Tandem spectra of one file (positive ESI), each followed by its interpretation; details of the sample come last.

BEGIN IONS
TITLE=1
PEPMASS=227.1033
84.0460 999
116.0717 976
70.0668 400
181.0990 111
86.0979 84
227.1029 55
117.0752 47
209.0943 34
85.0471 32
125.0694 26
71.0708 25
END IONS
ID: Mass differences fit CH2O2 to 181.0990. Ion formula C10H15N2O4+; adduct and structure open. This scan alone may not settle the call. Some main peaks are unassigned, so the spectrum may be mixed. tR 37 s.

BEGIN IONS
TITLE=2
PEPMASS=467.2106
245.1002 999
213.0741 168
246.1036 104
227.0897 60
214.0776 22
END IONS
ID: No confident formula. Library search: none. tR 41 s.

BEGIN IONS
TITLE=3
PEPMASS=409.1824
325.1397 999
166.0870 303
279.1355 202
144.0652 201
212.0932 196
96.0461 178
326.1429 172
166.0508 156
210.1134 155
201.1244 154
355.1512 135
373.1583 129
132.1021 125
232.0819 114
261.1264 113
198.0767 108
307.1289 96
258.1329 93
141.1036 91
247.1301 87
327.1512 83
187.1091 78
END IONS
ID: Mass differences fit 3 H2O to 355.1512. Main product ions: 325.1397 C15H21N2O6+, 279.1355 C14H19N2O4+, 166.0870 C9H12NO2+. Ion formula probably C16H29N2O10+. tR 49 s.
Possible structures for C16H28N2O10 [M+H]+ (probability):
  CC(C)CC(NC(=O)C(CC(=O)O)NCC(=O)C(O)C(O)C(O)CO)C(=O)O (in silico) (0.06)
  N-(1-deoxyfructos-1-yl)-isoleucyl-aspartate, CCC(C)C(NCC1(O)OCC(O)C(O)C1O)C(=O)NC(CC(=O)O)C(=O)O (0.04)
  other (0.90)

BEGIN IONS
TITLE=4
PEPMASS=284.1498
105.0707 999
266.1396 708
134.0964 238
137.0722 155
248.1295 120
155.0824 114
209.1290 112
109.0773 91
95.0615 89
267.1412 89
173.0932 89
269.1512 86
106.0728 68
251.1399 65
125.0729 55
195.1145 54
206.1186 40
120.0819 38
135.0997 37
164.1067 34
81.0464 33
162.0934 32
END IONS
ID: Mass differences fit H2O to 266.1396, 2 H2O to 248.1295. Likely formula C14H21NO5 ([M+H]+, ion C14H22NO5+). This scan alone may not settle the call. tR 38 s.
Possible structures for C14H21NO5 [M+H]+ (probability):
  3,4,5,6-tetrahydroxy-2-(2-phenylethylamino)hexanal, O=CC(NCCc1ccccc1)C(O)C(O)C(O)CO (0.13)
  OCC1OC(O)(CNCCc2ccccc2)C(O)C1O (in silico) (0.05)
  OC1COC(O)(CNCCc2ccccc2)C(O)C1O (in silico) (0.05)
  OCC1(O)OC(CNCCc2ccccc2)C(O)C1O (0.03)
  other (0.74)

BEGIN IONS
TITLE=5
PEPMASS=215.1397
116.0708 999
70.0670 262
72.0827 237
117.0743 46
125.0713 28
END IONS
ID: Ion formula probably C10H19N2O3+. This spectrum alone may not be enough to confirm it. tR 29 s.

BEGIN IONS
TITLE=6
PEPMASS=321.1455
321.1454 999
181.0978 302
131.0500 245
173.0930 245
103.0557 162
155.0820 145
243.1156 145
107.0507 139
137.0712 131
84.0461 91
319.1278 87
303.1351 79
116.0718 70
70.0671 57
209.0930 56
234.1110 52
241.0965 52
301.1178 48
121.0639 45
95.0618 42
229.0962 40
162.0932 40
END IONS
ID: Mass differences fit H2O to 303.1351. Low-mass fragments fit 173.0930 C7H13N2O3+, 155.0820 C7H11N2O2+, 116.0718 C5H10NO2+. No confident formula. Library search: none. tR 56 s.

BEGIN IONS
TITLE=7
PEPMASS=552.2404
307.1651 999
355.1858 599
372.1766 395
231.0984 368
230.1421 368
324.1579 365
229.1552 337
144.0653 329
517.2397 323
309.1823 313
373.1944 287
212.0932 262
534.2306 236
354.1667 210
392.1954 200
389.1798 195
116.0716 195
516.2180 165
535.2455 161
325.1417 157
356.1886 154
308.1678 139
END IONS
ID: Mass differences fit H2O to 534.2306, C6H12O6 to 372.1766. Low-mass fragments fit 116.0716 C5H10NO2+. No confident formula. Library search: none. tR 60 s.

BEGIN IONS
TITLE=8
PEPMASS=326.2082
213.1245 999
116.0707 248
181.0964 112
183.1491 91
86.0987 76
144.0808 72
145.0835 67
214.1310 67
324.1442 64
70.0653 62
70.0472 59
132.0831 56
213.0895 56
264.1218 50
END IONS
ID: Ion formula probably C16H28N3O4+. This spectrum alone may not be enough to confirm it. tR 79 s.
Possible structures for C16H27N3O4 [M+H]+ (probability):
  Pro-Ile-Pro, CCC(C)C(NC(=O)C1CCCN1)C(=O)N1CCCC1C(=O)O (0.17)
  Pro-Leu-Pro, CC(C)CC(NC(=O)C1CCCN1)C(=O)N1CCCC1C(=O)O (0.03)
  other (0.80)

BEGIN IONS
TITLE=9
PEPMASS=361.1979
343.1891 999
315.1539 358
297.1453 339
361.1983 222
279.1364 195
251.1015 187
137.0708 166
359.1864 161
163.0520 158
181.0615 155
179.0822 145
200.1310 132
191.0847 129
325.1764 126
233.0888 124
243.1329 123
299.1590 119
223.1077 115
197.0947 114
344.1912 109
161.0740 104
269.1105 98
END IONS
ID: Mass differences fit 2 H2O to 325.1764. No confident formula. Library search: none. tR 54 s.

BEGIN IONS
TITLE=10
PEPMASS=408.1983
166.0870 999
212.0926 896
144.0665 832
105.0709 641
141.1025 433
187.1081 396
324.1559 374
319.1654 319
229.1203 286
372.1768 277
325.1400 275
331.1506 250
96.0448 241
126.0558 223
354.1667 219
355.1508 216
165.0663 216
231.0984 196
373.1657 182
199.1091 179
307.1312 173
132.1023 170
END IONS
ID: Mass differences fit 2 H2O to 372.1768, 3 H2O to 354.1667. Assigned ions: 212.0926 C10H14NO4+, 187.1081 C8H15N2O3+, 166.0870 C9H12NO2+, 144.0665 C6H10NO3+, 141.1025 C7H13N2O+, 105.0709 C8H9+. Likely formula C16H29N3O9 ([M+H]+, ion C16H30N3O9+). tR 33 s.

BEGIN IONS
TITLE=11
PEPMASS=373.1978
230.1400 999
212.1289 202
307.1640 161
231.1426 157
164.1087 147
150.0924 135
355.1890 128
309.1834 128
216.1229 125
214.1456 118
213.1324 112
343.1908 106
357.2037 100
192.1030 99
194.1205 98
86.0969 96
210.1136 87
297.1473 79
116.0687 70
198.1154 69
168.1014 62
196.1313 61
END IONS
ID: Ion formula probably C17H29N2O7+. tR 59 s.

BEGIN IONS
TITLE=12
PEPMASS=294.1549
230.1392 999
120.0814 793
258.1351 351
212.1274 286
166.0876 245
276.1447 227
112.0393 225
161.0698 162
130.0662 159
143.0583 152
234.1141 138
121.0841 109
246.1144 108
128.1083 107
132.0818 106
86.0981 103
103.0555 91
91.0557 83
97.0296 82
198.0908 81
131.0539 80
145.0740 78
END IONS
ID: Mass differences fit H2O to 276.1447, 2 H2O to 258.1351, CH2O2 + H2O to 230.1392. Ion formula probably C12H24NO7+. tR 33 s.

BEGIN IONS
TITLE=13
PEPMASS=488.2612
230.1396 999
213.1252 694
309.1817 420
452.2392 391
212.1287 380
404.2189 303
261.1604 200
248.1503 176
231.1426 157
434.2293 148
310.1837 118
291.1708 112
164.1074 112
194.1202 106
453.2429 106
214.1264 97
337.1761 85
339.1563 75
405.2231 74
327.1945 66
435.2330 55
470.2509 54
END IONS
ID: Mass differences fit 2 H2O to 452.2392, 3 H2O to 434.2293. Likely formula C22H37N3O9 ([M+H]+, ion C22H38N3O9+). tR 46 s.
Possible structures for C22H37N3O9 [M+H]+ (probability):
  CC(C)CC(NCC(=O)C(O)C(O)C(O)CO)C(=O)N1CCCC1C(=O)N1CCCC1C(=O)O (in silico) (0.09)
  CCC(C)C(NCC(=O)C(O)C(O)C(O)CO)C(=O)N1CCCC1C(=O)N1CCCC1C(=O)O (in silico) (0.05)
  other (0.86)

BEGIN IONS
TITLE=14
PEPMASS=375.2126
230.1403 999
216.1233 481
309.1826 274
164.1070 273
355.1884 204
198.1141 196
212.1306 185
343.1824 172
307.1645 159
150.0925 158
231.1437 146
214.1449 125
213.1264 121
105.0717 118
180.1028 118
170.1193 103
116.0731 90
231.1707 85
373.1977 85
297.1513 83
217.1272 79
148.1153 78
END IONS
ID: Ion formula probably C17H31N2O7+. Possibly formed in the source. tR 57 s.

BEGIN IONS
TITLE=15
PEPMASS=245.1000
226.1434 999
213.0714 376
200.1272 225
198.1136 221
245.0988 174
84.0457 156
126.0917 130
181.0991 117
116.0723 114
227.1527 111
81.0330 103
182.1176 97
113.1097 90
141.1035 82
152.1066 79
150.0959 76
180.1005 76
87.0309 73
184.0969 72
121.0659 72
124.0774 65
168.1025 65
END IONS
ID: Low-mass fragments fit 126.0917 C7H12NO+, 121.0659 C8H9O+. No confident formula. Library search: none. tR 30 s.

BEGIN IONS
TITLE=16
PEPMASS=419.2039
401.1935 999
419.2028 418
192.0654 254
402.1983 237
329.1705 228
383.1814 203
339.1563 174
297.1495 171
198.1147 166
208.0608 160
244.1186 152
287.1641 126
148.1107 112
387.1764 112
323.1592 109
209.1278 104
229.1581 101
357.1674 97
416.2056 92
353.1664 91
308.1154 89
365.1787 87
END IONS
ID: Mass differences fit H2O to 401.1935. No confident formula. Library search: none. tR 58 s.

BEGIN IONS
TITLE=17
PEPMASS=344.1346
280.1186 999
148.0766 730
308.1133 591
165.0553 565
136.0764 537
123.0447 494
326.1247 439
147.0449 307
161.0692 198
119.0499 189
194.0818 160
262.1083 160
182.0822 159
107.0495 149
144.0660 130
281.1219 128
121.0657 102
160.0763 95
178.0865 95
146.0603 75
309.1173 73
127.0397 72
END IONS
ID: Mass differences fit H2O to 326.1247, 2 H2O to 308.1133, CH2O2 + H2O to 280.1186, C6H10O5 to 182.0822. Main product ions: 308.1133 C15H18NO6+, 280.1186 C14H18NO5+, 165.0553 C9H9O3+, 148.0766 C9H10NO+, 136.0764 C8H10NO+, 123.0447 C7H7O2+. Likely N-Fructosyl tyrosine, O=C(O)C(Cc1ccc(O)cc1)NCC1(O)OC(CO)C(O)C1O or a close isomer (C15H21NO8, [M+H]+). tR 22 s.
Possible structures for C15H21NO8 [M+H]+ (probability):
  N-(1-deoxy-fructopyranos-1-yl)-tyrosine betaine, O=C(O)C(Cc1ccc(O)cc1)NCC1(O)OCC(O)C(O)C1O (0.16)
  N-Fructosyl tyrosine, O=C(O)C(Cc1ccc(O)cc1)NCC1(O)OC(CO)C(O)C1O (0.16)
  O=C(O)C(Cc1ccc(O)cc1)NCC(=O)C(O)C(O)C(O)CO (0.04)
  other (0.64)

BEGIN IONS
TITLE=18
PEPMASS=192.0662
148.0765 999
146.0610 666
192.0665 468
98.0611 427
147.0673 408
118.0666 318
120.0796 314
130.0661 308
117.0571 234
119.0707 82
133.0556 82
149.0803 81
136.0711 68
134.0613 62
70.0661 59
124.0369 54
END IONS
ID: Mass differences fit CO2 to 148.0765, CH2O2 to 146.0610, C2H2O3 to 118.0666. Assigned ions: 148.0765 C9H10NO+, 146.0610 C9H8NO+, 134.0613 C8H8NO+, 130.0661 C9H8N+. Likely formula C10H9NO3 ([M+H]+, ion C10H10NO3+). tR 53 s.

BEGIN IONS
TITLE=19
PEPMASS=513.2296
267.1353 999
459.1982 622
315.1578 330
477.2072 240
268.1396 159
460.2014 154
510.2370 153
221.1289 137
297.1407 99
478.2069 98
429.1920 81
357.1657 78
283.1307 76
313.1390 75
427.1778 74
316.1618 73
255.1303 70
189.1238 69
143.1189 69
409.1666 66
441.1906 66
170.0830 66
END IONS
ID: Mass differences fit 3 H2O to 459.1982. Likely formula C20H36N2O13 ([M+H]+, ion C20H37N2O13+). tR 67 s.

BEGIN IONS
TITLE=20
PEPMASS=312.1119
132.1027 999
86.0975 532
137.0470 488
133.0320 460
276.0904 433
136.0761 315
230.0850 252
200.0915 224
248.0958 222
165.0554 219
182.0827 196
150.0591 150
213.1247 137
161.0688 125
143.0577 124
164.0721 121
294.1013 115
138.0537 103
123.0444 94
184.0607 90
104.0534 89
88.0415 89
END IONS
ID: Mass differences fit H2O to 294.1013, 2 H2O to 276.0904, CH2O2 + H2O to 248.0958, C6H10O5 to 150.0591. Low-mass fragments fit 136.0761 C8H10NO+, 132.1027 C6H14NO2+, 123.0444 C7H7O2+. No confident formula. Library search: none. tR 22 s.

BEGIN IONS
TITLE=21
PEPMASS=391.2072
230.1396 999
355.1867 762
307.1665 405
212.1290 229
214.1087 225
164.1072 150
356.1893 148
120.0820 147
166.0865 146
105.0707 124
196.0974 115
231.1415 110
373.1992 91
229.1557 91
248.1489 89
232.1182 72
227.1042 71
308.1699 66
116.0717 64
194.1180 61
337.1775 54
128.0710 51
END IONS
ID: Mass differences fit 2 H2O to 355.1867. Likely formula C17H30N2O8 ([M+H]+, ion C17H31N2O8+). Likely class: Carboxylic acids and derivatives. tR 38 s.

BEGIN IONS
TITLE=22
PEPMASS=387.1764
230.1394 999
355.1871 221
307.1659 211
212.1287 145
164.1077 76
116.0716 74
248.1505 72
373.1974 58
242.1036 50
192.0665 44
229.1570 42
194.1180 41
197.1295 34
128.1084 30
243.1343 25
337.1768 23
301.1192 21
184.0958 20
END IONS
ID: Low-mass fragments fit 164.1077 C10H14NO+, 116.0716 C5H10NO2+. Formula candidates: C17H27N2O8+ (score 0.14, explains 83%). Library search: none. tR 64 s.

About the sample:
Source given for the study: food fermentation metagenome
Acquired on: maXis
Preparation in this study: Standard ethanol extraction; C18 reversed-phase UHPLC, Bruker maXis Impact, positive polarity data-dependent LC-MS/MS.
Food description: 5 Fermented soybean chili paste back
Extract: ethanol
Material: Soybean_derived_products
Method: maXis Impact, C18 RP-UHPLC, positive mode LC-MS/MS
Dose: 10 uL injection
Data set: GFOP - Food - Plate4 fermented
